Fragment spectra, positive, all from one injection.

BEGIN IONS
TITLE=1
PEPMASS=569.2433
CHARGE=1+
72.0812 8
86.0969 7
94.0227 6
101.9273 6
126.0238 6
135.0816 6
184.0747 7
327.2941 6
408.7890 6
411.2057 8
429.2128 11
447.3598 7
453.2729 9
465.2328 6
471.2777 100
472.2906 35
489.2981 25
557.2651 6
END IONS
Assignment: By mass alone: 135.0816 C9H11O+, 86.0969 C5H12N+, 72.0812 C4H10N+. No formula scored well. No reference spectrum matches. Eluted at 4.5 min.

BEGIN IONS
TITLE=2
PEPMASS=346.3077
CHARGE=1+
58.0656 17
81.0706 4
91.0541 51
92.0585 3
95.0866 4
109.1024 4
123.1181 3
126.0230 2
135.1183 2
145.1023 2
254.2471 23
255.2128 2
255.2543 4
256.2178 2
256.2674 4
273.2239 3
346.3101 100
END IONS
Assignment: [M]+ of C23H40NO; a weak lead is CC(=O)CCCCCCCCCCCC[N+](C)(C)Cc1ccccc1 or something close to it. Likely class: Benzene and substituted derivatives. Eluted at 4.6 min.
Peak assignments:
  58.0656 C3H8N+
  81.0706 C6H9+
  91.0541 C7H7+
  95.0866 C7H11+
  254.2471 C16H32NO+ (C7H8 lost)
  346.3101 C23H40NO+ (precursor)
Ranked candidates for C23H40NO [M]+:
  CC(=O)CCCCCCCCCCCC[N+](C)(C)Cc1ccccc1: 69%
  none of these: 31%

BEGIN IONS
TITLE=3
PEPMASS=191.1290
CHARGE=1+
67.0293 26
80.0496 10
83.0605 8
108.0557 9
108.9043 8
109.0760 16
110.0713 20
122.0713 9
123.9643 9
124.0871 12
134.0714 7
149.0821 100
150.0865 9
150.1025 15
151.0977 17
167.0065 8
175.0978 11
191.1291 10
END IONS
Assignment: Best ion formula, uncertain: C10H15N4+. The call may need more than this one scan. Eluted at 6.6 min.
Peak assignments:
  67.0293 C3H3N2+
  80.0496 C5H6N+
  83.0605 C4H7N2+
  108.0557 C5H6N3+ (C5H9N lost)
  109.0760 C6H9N2+ (C4H6N2 lost)
  110.0713 C5H8N3+ (C5H7N lost)
  122.0713 C6H8N3+ (C4H7N lost)
  124.0871 C6H10N3+ (C4H5N lost)
  134.0714 C7H8N3+ (C3H7N lost)
  149.0821 C7H9N4+ (C3H6 lost)
  150.1025 C8H12N3+ (C2H3N lost)
  151.0977 C7H11N4+ (C3H4 lost)
  175.0978 C9H11N4+ (CH4 lost)
  191.1291 C10H15N4+ (precursor)

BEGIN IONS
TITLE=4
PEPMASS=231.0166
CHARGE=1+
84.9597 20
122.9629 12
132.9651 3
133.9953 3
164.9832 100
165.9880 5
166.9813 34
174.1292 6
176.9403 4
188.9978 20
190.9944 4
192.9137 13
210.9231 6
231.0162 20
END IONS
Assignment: Likely inorganic or metal-containing ion. Eluted at 9.0 min.

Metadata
Source: Mus musculus
MS platform: Q-Exactive
Preparation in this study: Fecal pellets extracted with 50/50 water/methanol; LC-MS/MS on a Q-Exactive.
Sample metadata: material: feces; treatment: room air control; medium: high-fat diet; extract: 50/50 water/methanol; cage: 12; genotype: LDLR knockout; setting: On counter; time: collection 8; dose: 4 weeks; latitude and longitude as deposited: 32.84 N, 117.26 W
Data set: Mouse Fecal Metabolites
Tags: Mouse, Fecal, Feces
Repository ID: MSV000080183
